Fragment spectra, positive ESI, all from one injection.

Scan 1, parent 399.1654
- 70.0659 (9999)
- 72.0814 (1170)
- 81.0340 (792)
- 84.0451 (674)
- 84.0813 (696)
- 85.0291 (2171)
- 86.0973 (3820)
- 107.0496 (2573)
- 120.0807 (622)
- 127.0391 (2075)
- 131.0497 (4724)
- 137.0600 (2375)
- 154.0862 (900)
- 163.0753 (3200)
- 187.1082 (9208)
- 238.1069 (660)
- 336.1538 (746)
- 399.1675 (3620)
Fragments with one fitting formula: 127.0391 C6H7O3+, 107.0496 C7H7O+, 85.0291 C4H5O2+, 84.0813 C5H10N+, 84.0451 C4H6NO+, 81.0340 C5H5O+, 72.0814 C4H10N+. tR 365 s.

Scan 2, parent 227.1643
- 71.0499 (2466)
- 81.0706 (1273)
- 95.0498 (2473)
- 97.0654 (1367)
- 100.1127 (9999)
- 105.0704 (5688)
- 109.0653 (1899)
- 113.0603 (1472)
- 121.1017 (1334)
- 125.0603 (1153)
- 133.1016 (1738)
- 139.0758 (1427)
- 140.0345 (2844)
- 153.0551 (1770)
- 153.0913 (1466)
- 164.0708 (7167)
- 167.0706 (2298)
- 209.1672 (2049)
Likely formula C13H22O3 ([M+H]+, ion C13H23O3+). Estimated probability 0.93. tR 366 s.
Assigned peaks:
  71.0499 = C4H7O+
  81.0706 = C6H9+
  95.0498 = C6H7O+
  97.0654 = C6H9O+
  105.0704 = C8H9+
  109.0653 = C7H9O+
  113.0603 = C6H9O2+
  121.1017 = C9H13+
  125.0603 = C7H9O2+
  133.1016 = C10H13+
  139.0758 = C8H11O2+
  153.0913 = C9H13O2+

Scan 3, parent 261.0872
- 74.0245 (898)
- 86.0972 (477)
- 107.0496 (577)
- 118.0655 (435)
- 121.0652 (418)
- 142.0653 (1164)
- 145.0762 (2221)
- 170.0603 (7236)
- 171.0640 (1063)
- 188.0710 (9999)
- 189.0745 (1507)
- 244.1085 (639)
Tentatively O=C(O)C1Cc2c([nH]c3ccccc23)C(C(=O)O)N1 (C13H12N2O4, [M+H]+). Estimated probability 0.51. tR 366 s.
Assigned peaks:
  74.0245 = C2H4NO2+
  107.0496 = C7H7O+
  118.0655 = C8H8N+
  121.0652 = C8H9O+
  142.0653 = C10H8N+
  145.0762 = C9H9N2+
  170.0603 = C11H8NO+
  188.0710 = C11H10NO2+
Structure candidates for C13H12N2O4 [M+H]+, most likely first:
  0.51 O=C(O)C1Cc2c([nH]c3ccccc23)C(C(=O)O)N1
  0.49 none of these

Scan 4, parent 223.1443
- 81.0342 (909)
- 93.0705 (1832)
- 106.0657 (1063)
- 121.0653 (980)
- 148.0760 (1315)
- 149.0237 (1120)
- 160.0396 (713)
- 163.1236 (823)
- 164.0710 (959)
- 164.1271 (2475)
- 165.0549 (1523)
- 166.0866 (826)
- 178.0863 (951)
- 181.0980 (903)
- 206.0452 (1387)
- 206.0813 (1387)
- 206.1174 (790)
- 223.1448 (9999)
Best ion formula, uncertain: C12H19N2O2+. Estimated probability 0.86. tR 366 s.
Assigned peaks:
  81.0342 = C5H5O+
  93.0705 = C7H9+
  106.0657 = C7H8N+
  121.0653 = C8H9O+
  148.0760 = C9H10NO+
  163.1236 = C10H15N2+
  164.0710 = C9H10NO2+
  166.0866 = C9H12NO2+
  178.0863 = C10H12NO2+
  181.0980 = C9H13N2O2+
  223.1448 = C12H19N2O2+ (precursor)

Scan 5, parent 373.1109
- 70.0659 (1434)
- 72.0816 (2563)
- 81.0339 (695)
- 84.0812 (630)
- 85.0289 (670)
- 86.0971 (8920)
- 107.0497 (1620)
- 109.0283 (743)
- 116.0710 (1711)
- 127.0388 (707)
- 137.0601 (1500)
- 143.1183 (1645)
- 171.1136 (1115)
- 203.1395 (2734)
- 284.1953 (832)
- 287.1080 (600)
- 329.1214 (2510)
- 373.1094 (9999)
Losses from the precursor: CO2 to 329.1214. Fragments with one fitting formula: 171.1136 C8H15N2O2+, 143.1183 C7H15N2O+, 116.0710 C5H10NO2+, 107.0497 C7H7O+, 86.0971 C5H12N+, 85.0289 C4H5O2+, 84.0812 C5H10N+, 81.0339 C5H5O+, 72.0816 C4H10N+, 70.0659 C4H8N+. Possible markers: 86.0971 (leucine or isoleucine immonium), 70.0659 (proline immonium). tR 366 s.

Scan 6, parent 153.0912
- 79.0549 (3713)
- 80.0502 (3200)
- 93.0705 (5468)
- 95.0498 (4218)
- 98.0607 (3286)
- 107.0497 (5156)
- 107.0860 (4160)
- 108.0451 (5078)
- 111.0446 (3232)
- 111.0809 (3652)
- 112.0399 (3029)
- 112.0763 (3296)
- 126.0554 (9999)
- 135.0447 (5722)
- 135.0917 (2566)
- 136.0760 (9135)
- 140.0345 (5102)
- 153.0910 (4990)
Losses from the precursor: C2H2O to 111.0809, CH2O2 to 107.0860, C2H6O to 107.0497, C2H4O2 to 93.0705. Fragments with one fitting formula: 112.0763 C6H10NO+, 111.0809 C7H11O+, 111.0446 C6H7O2+, 108.0451 C6H6NO+, 107.0860 C8H11+, 107.0497 C7H7O+, 98.0607 C5H8NO+, 95.0498 C6H7O+, 93.0705 C7H9+, 80.0502 C5H6N+, 79.0549 C6H7+. tR 367 s.

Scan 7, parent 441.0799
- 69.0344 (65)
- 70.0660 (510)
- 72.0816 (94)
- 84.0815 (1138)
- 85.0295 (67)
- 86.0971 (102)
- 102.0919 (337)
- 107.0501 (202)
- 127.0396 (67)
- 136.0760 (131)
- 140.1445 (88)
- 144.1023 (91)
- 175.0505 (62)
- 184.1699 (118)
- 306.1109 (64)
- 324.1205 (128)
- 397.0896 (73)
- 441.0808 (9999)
Fragments with one fitting formula: 144.1023 C7H14NO2+, 136.0760 C8H10NO+, 127.0396 C6H7O3+, 102.0919 C5H12NO+, 86.0971 C5H12N+, 84.0815 C5H10N+. Possible markers: 84.0815 (lysine or pipecolate immonium). tR 367 s.

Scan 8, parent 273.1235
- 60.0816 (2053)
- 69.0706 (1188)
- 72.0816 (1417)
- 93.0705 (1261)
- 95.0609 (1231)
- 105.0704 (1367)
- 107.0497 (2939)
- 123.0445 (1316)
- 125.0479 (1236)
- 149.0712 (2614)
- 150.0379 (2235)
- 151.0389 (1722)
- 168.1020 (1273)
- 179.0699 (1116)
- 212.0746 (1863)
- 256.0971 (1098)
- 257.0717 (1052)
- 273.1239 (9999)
Likely formula C15H16N2O3 ([M+H]+, ion C15H17N2O3+). Estimated probability 0.82. tR 367 s.
Assigned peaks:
  60.0816 = C3H10N+
  69.0706 = C5H9+
  72.0816 = C4H10N+
  93.0705 = C7H9+
  95.0609 = C5H7N2+
  105.0704 = C8H9+
  107.0497 = C7H7O+
  123.0445 = C7H7O2+
  125.0479 = C6H7NO2+•
  149.0712 = C8H9N2O+
  151.0389 = C8H7O3+
  168.1020 = C9H14NO2+
  256.0971 = C15H14NO3+
  273.1239 = C15H17N2O3+ (precursor)

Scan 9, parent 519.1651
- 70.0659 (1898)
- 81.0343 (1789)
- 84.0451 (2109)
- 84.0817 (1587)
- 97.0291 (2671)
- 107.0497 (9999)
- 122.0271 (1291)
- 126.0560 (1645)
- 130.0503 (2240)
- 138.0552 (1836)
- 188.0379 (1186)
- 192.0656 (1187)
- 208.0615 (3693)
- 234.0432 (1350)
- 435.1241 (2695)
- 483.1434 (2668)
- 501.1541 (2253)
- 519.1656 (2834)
Best ion formula, uncertain: C21H31N2O11S+. Estimated probability 0.59. tR 367 s.
Assigned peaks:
  70.0659 = C4H8N+
  81.0343 = C5H5O+
  84.0451 = C4H6NO+
  84.0817 = C5H10N+
  97.0291 = C5H5O2+
  107.0497 = C7H7O+
  122.0271 = C3H8NO2S+
  126.0560 = C6H8NO2+
  130.0503 = C5H8NO3+
  138.0552 = C7H8NO2+
  188.0379 = C7H10NO3S+
  192.0656 = C10H10NO3+
  208.0615 = C10H10NO4+
  435.1241 = C20H23N2O7S+
  519.1656 = C21H31N2O11S+ (precursor)

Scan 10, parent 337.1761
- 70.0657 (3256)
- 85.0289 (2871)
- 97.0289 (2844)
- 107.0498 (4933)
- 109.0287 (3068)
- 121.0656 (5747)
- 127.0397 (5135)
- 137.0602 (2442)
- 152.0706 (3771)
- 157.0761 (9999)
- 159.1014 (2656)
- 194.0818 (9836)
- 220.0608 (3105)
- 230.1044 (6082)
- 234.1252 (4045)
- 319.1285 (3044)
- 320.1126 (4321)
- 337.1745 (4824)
Fragments with one fitting formula: 137.0602 C8H9O2+, 127.0397 C6H7O3+, 121.0656 C8H9O+, 109.0287 C6H5O2+, 107.0498 C7H7O+, 97.0289 C5H5O2+, 85.0289 C4H5O2+, 70.0657 C4H8N+. Possible markers: 70.0657 (proline immonium). tR 368 s.

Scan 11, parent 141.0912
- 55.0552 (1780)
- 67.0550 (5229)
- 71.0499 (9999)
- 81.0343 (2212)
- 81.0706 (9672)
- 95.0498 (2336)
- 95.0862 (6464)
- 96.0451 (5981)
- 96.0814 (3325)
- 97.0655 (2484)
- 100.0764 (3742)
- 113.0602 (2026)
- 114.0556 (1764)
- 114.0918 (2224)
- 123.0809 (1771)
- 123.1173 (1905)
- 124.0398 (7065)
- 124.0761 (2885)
The ion at 71.0499 would be the monomer if this is a proton-bound dimer. Losses from the precursor: C2H4 to 113.0602, CH2O2 to 95.0862, C2H6O to 95.0498, C2H4O2 to 81.0706. Fragments with one fitting formula: 123.0809 C8H11O+, 113.0602 C6H9O2+, 100.0764 C5H10NO+, 97.0655 C6H9O+, 96.0814 C6H10N+, 96.0451 C5H6NO+, 95.0862 C7H11+, 95.0498 C6H7O+, 81.0706 C6H9+, 81.0343 C5H5O+. tR 368 s.

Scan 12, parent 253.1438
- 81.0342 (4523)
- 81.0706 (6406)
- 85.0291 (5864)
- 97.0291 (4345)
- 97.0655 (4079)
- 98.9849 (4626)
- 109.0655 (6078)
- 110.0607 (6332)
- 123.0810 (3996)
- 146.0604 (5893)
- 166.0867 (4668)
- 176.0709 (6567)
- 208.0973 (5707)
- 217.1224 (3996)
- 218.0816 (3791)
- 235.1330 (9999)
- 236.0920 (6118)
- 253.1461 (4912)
Losses from the precursor: H2O to 235.1330, 2 H2O to 217.1224. Fragments with one fitting formula: 123.0810 C8H11O+, 109.0655 C7H9O+, 97.0655 C6H9O+, 97.0291 C5H5O2+, 85.0291 C4H5O2+, 81.0706 C6H9+, 81.0342 C5H5O+. tR 369 s.

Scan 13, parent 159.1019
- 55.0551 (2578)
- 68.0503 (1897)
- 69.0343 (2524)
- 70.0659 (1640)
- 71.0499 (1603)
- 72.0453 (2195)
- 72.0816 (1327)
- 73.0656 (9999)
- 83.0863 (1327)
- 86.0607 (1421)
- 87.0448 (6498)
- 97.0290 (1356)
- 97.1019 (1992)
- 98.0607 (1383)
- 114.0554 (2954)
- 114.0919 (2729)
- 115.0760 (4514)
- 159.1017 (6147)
Fragments with one fitting formula: 115.0760 C6H11O2+, 114.0919 C6H12NO+, 114.0554 C5H8NO2+, 98.0607 C5H8NO+, 97.1019 C7H13+, 87.0448 C4H7O2+, 86.0607 C4H8NO+, 83.0863 C6H11+, 73.0656 C4H9O+, 71.0499 C4H7O+. tR 369 s.

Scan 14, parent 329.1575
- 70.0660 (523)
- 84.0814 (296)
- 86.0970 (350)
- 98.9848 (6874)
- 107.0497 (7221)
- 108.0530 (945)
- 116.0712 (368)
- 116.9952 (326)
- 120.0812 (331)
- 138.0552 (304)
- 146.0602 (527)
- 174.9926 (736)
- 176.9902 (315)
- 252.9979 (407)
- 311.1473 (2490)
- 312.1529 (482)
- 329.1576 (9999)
Best ion formula, uncertain: C14H26NaO7+. Estimated probability 0.53. tR 369 s.
Assigned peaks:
  107.0497 = C7H7O+
  311.1473 = C14H24NaO6+
  329.1576 = C14H26NaO7+ (precursor)

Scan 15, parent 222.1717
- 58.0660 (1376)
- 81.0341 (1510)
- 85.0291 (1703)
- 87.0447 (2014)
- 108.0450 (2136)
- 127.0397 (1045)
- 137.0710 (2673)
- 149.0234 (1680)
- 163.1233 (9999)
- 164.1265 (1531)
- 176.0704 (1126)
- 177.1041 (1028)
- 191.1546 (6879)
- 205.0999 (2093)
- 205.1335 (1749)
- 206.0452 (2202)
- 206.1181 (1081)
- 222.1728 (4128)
Best ion formula, uncertain: C11H20N5+. The call may need more than this one scan. tR 369 s.

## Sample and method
Sample origin: Cyrtopodium glutiniferum
MS platform: Q Exactive Plus
Preparation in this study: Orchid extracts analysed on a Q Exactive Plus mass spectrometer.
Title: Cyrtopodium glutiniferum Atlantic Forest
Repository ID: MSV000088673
